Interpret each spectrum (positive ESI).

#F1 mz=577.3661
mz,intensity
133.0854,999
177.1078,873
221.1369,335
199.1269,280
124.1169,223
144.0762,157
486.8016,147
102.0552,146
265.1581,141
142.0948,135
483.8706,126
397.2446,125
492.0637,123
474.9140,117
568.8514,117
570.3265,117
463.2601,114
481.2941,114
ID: Fragments with one fitting formula: 144.0762 C5H10N3O2+, 102.0552 C4H8NO2+. No formula scored well. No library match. Elutes at 3.8 min.

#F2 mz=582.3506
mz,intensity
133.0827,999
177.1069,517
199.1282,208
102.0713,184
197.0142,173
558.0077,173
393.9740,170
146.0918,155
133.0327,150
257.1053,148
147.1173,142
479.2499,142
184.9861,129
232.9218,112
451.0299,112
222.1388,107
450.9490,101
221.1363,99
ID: Fragments with one fitting formula: 147.1173 C11H15+, 146.0918 C5H12N3O2+. No formula scored well. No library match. Elutes at 3.8 min.

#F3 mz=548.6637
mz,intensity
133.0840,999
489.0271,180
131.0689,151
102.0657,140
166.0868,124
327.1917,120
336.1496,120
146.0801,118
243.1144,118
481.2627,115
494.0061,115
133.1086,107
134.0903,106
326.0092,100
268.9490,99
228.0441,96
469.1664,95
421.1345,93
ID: Fragments with one fitting formula: 146.0801 C6H12NO3+, 102.0657 C3H8N3O+. No formula scored well. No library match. Elutes at 4.1 min.

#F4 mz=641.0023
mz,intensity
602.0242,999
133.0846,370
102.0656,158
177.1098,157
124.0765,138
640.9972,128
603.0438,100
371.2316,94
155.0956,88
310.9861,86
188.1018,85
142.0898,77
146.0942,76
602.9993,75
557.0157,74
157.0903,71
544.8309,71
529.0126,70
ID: Fragments with one fitting formula: 124.0765 C7H10NO+, 102.0656 C3H8N3O+. No formula scored well. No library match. Elutes at 4.2 min.

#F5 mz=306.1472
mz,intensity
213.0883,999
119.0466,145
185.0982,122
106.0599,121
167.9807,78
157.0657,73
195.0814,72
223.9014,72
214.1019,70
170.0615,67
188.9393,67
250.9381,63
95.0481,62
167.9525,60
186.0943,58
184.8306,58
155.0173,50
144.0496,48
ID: Tentative formulas, best first: C12H24N3O4S+ 0.09. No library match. Elutes at 4.3 min.

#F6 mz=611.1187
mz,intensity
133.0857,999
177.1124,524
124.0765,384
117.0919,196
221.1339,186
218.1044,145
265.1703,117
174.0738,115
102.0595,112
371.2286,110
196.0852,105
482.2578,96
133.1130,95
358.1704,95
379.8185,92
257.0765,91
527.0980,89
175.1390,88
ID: Fragments with one fitting formula: 124.0765 C7H10NO+, 117.0919 C6H13O2+. No formula scored well. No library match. Elutes at 4.4 min.

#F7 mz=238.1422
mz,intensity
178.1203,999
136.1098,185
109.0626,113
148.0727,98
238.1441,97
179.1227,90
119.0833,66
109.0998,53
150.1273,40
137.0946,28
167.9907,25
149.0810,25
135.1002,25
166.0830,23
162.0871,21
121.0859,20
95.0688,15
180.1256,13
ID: Tentative composition C13H20NO3+. This scan alone may not settle the call. Much of the strong signal is not assigned to this ion. Elutes at 4.6 min.

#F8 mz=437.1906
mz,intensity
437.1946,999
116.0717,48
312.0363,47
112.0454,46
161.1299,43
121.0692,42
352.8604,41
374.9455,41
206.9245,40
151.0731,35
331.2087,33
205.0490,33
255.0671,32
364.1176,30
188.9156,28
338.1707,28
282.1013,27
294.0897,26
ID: Tentative composition C24H30NaO6+. This ion alone may not settle the call. Elutes at 5.4 min.

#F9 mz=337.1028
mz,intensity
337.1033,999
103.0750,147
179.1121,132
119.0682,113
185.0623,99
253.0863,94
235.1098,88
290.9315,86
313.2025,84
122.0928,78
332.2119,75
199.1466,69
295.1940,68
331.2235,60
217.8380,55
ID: Tentative composition C18H18NaO5+. This scan alone may not settle the call. Elutes at 5.6 min.

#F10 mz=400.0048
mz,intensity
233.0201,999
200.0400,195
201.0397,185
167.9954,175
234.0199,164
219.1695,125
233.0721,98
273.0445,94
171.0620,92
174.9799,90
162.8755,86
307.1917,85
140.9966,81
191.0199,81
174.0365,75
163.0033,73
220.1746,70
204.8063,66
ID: No formula scored well. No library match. Elutes at 5.7 min.

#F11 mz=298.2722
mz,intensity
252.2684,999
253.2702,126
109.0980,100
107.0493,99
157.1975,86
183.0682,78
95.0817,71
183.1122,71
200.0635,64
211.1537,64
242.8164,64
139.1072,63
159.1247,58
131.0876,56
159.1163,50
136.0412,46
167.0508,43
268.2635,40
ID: Likely formula C18H35NO2 ([M+H]+, ion C18H36NO2+). Elutes at 5.8 min.
Fragment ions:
107.0493 = C7H7O+
159.1163 = C12H15+
252.2684 = C17H34N+ (loss of CH2O2)

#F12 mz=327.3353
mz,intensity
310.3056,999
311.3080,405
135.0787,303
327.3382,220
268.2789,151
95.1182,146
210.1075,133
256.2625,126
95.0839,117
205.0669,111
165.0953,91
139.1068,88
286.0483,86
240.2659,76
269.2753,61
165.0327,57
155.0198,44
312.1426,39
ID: Likely formula C20H42N2O ([M+H]+, ion C20H43N2O+). Elutes at 6.0 min.

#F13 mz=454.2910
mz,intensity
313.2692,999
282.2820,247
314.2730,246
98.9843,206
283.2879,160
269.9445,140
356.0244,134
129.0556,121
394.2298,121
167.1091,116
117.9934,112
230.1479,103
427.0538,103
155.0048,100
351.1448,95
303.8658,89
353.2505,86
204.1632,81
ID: Likely formula C21H44NO7P ([M+H]+, ion C21H45NO7P+). Elutes at 6.0 min.

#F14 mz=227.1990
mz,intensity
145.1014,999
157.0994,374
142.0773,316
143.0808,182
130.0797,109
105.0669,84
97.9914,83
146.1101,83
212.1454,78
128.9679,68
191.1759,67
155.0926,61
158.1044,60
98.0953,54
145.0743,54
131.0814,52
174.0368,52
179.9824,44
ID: No formula scored well. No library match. Elutes at 6.1 min.

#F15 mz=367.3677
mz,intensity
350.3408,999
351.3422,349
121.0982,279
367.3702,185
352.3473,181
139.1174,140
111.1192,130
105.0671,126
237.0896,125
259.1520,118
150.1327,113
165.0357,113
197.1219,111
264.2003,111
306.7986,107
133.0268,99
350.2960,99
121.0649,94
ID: Likely formula C23H46N2O ([M+H]+, ion C23H47N2O+). Much of the strong signal is not assigned to this ion. Elutes at 6.5 min.

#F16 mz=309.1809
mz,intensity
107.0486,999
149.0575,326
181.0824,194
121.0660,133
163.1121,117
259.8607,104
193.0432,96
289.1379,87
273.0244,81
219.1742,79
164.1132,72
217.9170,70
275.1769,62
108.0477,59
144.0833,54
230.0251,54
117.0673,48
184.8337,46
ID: Tentative composition C16H25N2O4+. Elutes at 6.6 min.
Fragment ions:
107.0486 = C7H7O+
121.0660 = C8H9O+
163.1121 = C11H15O+
219.1742 = C15H23O+ (loss of CH2N2O3)

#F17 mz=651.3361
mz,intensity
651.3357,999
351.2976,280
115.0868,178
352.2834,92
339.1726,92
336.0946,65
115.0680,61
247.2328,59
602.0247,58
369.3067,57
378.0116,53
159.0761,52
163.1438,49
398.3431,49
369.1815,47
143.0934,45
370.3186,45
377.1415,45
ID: Fragments with one fitting formula: 163.1438 C7H19N2O2+, 115.0868 C5H11N2O+. No formula scored well. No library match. Elutes at 6.6 min.

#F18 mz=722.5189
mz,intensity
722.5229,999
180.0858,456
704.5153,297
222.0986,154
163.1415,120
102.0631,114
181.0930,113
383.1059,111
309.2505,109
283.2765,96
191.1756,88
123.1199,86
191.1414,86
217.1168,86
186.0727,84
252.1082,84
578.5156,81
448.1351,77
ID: Tentative composition C41H72NO9+. Elutes at 6.8 min.

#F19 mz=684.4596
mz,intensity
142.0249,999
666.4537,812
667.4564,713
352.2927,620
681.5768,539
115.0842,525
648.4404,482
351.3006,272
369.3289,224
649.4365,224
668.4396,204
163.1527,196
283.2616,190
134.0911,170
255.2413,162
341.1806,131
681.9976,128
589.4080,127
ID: Losses from the precursor: H2O to 666.4537, 2 H2O to 648.4404. No formula scored well. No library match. Elutes at 6.9 min.

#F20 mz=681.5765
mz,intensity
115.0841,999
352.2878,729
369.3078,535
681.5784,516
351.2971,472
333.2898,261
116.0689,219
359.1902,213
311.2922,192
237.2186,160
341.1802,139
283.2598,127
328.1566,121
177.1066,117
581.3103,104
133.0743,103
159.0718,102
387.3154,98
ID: Likely formula C40H76N2O6 ([M+H]+, ion C40H77N2O6+). Elutes at 7.2 min.

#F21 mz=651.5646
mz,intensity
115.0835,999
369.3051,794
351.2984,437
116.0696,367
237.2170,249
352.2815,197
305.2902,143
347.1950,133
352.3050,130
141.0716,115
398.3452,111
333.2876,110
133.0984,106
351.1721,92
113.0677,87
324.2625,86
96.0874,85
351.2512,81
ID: Composition C39H75N2O5+; not identified further. This scan alone may not settle the call. Elutes at 7.2 min.

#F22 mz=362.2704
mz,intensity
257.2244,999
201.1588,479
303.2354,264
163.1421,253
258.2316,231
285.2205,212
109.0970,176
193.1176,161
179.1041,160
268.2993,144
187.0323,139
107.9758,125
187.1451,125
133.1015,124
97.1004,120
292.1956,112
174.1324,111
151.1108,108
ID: Tentative composition C22H36NO3+. Much of the strong signal is not assigned to this ion. Elutes at 7.2 min.

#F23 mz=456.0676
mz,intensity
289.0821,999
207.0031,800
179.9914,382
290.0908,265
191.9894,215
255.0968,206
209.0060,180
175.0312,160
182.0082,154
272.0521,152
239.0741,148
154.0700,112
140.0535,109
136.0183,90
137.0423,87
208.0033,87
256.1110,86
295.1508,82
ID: Tentative formulas, best first: C21H18N3O5S2+ 0.12. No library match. Elutes at 7.4 min.

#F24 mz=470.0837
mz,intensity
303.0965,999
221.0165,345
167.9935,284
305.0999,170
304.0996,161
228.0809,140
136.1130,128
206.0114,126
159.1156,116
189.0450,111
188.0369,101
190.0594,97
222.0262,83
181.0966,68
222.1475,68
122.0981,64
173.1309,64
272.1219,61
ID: Fragments with one fitting formula: 136.1130 C9H14N+. No formula scored well. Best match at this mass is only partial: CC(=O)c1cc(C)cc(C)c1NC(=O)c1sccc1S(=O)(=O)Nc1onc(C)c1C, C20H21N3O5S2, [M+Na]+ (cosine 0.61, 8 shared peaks). Elutes at 7.5 min.

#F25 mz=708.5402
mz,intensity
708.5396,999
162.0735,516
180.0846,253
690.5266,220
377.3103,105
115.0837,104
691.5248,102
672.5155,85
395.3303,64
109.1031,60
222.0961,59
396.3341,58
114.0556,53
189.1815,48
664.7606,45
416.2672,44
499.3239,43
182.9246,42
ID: Composition C41H74NO8+; not identified further. Elutes at 7.6 min.

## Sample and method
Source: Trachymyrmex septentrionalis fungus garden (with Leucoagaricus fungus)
MS platform: maXis
Setting: North Carolina (colony collection site)
Material: fungus garden
Health: healthy
Extract: dichloromethane-methanol 2:1
Latitude and longitude as deposited: 34.39 N, 79.00 W
Method: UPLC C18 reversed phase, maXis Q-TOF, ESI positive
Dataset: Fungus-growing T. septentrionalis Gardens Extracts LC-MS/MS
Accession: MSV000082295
